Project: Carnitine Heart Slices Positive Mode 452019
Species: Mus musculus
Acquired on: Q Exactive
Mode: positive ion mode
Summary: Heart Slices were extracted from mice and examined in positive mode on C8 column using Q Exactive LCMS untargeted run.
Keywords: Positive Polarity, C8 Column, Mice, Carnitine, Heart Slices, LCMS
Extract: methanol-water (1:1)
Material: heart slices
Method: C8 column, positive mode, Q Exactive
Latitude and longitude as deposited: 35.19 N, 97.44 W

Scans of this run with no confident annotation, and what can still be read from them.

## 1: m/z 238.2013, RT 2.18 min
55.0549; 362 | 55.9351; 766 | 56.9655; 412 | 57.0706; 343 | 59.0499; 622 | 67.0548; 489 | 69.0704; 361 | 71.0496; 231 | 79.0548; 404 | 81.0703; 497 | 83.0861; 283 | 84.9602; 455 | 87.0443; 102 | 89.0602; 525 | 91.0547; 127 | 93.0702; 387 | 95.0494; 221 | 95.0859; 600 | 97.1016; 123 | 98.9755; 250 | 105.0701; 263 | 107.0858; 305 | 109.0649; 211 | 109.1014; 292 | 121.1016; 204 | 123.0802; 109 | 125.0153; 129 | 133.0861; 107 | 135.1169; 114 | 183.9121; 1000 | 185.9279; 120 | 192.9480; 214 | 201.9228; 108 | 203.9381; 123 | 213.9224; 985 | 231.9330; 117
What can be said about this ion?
Formula: undetermined. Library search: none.

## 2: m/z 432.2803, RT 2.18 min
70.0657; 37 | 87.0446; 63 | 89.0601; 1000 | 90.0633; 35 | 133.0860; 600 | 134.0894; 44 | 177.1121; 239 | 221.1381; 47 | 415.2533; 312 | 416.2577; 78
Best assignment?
Fragment formulas: 415.2533 C18H39O10+, 177.1121 C8H17O4+, 133.0860 C6H13O3+, 89.0601 C4H9O2+. Likely Nonaethylene glycol, OCCOCCOCCOCCOCCOCCOCCOCCOCCO (C18H38O10, [M+NH4]+).
Chance of each structure for C18H38O10 [M+NH4]+: Nonaethylene glycol, OCCOCCOCCOCCOCCOCCOCCOCCOCCO: 0.76; other: 0.24

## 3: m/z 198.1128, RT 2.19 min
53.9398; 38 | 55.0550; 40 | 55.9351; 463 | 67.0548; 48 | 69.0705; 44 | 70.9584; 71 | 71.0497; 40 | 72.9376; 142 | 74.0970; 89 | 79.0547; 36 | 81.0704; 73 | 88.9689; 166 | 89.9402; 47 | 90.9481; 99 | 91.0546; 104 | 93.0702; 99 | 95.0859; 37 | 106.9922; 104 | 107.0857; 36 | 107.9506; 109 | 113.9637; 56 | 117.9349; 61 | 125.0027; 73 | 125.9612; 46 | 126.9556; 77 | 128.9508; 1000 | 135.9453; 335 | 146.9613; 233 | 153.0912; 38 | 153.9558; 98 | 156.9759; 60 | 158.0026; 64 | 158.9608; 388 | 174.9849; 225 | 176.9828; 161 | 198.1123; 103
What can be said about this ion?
Tentative composition C10H16NO3+. A better scan would help confirm this. Some main peaks are unassigned, so the spectrum may be mixed.

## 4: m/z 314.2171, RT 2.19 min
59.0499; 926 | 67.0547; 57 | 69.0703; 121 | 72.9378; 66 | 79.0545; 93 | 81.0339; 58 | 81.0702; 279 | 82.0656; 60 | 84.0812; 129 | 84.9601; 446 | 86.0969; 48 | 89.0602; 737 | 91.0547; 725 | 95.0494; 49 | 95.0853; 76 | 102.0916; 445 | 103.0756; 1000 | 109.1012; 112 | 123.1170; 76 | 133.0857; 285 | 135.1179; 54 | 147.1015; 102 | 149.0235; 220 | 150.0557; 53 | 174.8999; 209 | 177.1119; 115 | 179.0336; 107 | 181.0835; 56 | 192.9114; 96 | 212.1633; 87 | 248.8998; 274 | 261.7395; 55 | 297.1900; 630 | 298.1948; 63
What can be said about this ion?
Fragments with one fitting formula: 103.0756 C5H11O2+, 91.0547 C7H7+, 89.0602 C4H9O2+, 81.0702 C6H9+, 59.0499 C3H7O+. Possible markers: 91.0547 (benzyl or tropylium), 89.0602 (polyethylene glycol unit). Formula: undetermined. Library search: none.

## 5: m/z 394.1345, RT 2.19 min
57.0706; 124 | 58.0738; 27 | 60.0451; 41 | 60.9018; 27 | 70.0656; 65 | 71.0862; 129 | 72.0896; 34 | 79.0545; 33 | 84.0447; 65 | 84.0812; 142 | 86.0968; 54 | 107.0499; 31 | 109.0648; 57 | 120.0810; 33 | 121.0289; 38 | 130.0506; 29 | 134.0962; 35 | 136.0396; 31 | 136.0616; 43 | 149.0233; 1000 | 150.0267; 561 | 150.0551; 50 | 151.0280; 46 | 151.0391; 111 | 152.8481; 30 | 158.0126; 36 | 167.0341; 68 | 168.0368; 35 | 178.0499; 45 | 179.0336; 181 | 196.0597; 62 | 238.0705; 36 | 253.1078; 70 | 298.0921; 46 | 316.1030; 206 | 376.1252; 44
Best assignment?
Main product ions: 316.1030 C13H18NO8+, 179.0336 C9H7O4+, 149.0233 C8H5O3+, 84.0812 C5H10N+, 71.0862 C5H11+, 57.0706 C4H9+. Likely formula C15H23NO11 ([M+H]+, ion C15H24NO11+).
Chance of each structure for C15H23NO11 [M+H]+: CC(=O)NC1C(O)CC(O)(C(=O)O)OC1C(OC(C)=O)C(O)COC(C)=O: 0.18; CC(=O)NC(C(O)CC(=O)C(=O)O)C(O)C(OC(C)=O)C(O)COC(C)=O: 0.04; CC(=O)NC1C(O)CC(O)(C(=O)O)OC1C(O)C(COC(C)=O)OC(C)=O: 0.04; other: 0.74

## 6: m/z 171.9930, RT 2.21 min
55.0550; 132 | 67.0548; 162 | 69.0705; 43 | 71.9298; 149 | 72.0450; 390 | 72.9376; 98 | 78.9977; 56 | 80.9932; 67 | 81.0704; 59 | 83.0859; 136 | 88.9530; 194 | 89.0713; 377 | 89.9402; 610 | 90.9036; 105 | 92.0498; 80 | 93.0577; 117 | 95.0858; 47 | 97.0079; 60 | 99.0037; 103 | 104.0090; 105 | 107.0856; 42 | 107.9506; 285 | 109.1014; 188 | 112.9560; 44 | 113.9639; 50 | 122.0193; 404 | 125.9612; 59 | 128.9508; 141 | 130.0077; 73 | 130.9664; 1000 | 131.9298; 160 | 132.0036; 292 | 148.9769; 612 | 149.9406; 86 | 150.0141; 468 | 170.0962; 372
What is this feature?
Likely inorganic or metal-containing ion. A better scan would help confirm this.

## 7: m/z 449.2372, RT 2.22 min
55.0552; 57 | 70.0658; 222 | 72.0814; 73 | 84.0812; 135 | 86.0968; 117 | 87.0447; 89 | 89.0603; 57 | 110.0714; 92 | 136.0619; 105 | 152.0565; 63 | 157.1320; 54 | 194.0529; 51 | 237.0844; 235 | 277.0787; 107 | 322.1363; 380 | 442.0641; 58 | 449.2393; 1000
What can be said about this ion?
Fragments with one fitting formula: 110.0714 C5H8N3+, 87.0447 C4H7O2+, 86.0968 C5H12N+, 84.0812 C5H10N+, 70.0658 C4H8N+. Possible markers: 110.0714 (histidine immonium), 86.0968 (leucine or isoleucine immonium), 84.0812 (lysine or pipecolate immonium). Formula: undetermined. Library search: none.

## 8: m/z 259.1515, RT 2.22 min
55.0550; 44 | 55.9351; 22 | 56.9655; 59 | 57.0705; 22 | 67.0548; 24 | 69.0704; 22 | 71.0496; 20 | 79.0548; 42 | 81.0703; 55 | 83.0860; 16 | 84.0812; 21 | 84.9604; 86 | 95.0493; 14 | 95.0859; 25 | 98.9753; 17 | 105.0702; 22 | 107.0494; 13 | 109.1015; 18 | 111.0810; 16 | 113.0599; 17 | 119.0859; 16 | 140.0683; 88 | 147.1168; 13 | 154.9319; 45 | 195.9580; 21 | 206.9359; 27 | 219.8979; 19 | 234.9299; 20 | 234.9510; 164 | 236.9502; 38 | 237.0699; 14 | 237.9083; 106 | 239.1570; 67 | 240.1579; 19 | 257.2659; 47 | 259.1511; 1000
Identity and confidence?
Fragments with one fitting formula: 95.0859 C7H11+, 81.0703 C6H9+, 79.0548 C6H7+, 67.0548 C5H7+, 55.0550 C4H7+. Formula: undetermined. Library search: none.
